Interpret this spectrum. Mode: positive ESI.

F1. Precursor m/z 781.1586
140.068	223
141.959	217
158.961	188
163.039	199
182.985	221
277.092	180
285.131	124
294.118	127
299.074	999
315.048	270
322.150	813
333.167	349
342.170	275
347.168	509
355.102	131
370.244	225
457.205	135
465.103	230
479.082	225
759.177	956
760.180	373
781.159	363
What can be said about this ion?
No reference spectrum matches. No confident formula.
